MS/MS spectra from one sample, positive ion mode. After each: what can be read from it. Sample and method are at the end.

MsmsSpectrum(title=1, precursorMz=334.1860, data={55.0551: (7, "C4H7+"), 72.0816: (100, "C4H10N+"), 94.9301: 2, 118.0866: (77, "C5H12NO2+"), 189.9763: 3})
Result: Tentative composition C15H28NO7+. (p = 0.60). CE 27.5.

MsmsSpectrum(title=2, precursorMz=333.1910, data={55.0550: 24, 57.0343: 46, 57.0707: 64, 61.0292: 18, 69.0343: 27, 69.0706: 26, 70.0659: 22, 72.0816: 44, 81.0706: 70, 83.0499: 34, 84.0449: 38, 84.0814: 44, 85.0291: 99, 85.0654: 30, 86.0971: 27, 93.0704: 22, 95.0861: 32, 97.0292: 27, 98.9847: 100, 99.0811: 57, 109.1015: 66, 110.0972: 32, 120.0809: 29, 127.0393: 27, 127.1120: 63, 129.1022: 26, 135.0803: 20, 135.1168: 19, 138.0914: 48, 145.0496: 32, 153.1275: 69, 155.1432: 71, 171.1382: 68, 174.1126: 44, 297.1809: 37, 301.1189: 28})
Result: Losses from the precursor: C6H10O5 to 171.1382, C6H12O6 to 153.1275. By mass alone: 174.1126 C8H16NO3+, 171.1382 C10H19O2+, 155.1432 C10H19O+, 153.1275 C10H17O+, 138.0914 C8H12NO+, 135.1168 C10H15+, 129.1022 C6H13N2O+, 127.1120 C8H15O+, 127.0393 C6H7O3+, 120.0809 C8H10N+, 110.0972 C7H12N+, 109.1015 C8H13+, 99.0811 C6H11O+, 97.0292 C5H5O2+, 95.0861 C7H11+, 93.0704 C7H9+, 86.0971 C5H12N+, 85.0654 C5H9O+, 85.0291 C4H5O2+, 84.0814 C5H10N+, 84.0449 C4H6NO+, 83.0499 C5H7O+, 81.0706 C6H9+, 69.0706 C5H9+. Often a marker: 120.0809 (phenylalanine immonium), 86.0971 (leucine or isoleucine immonium), 84.0814 (lysine or pipecolate immonium); isomers are possible. CE 27.5.

MsmsSpectrum(title=3, precursorMz=333.2038, data={55.0551: (1, "C4H7+"), 56.9656: 1, 67.0549: (1, "C5H7+"), 69.0706: (1, "C5H9+"), 79.0550: (1, "C6H7+"), 81.0705: (2, "C6H9+"), 85.0656: (1, "C5H9O+"), 91.0548: (2, "C7H7+"), 93.0704: (1, "C7H9+"), 95.0861: (1, "C7H11+"), 98.9848: 11, 100.9888: 1, 105.0703: (1, "C8H9+"), 107.0859: (1, "C8H11+"), 109.1017: (3, "C8H13+"), 119.0857: (2, "C9H11+"), 121.1011: (1, "C9H13+"), 123.0809: (1, "C8H11O+"), 127.1119: (1, "C8H15O+"), 131.0858: (1, "C10H11+"), 133.1015: (2, "C10H13+"), 135.0804: (1, "C9H11O+"), 143.0859: (1, "C11H11+"), 145.1016: (1, "C11H13+"), 147.1170: (1, "C11H15+"), 151.0753: (1, "C9H11O2+"), 176.9897: 2, 181.0490: 1, 189.1273: (1, "C13H17O+"), 231.1394: (1, "C15H19O2+"), 289.3420: 1, 301.1654: 1, 309.6691: 1, 315.2870: 1, 321.1754: 1, 333.2037: (100, "C18H30NaO4+ precursor")})
Result: C18H30NaO4+; most likely C18H30O4 as [M+Na]+. No structure assigned. (p = 0.87). CE 27.5.

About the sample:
Study organism: Begonia cucullata
Instrument: Q Exactive
Study: Reference metabolome of Begonia cucullata, several tissues, redundant spectra removed
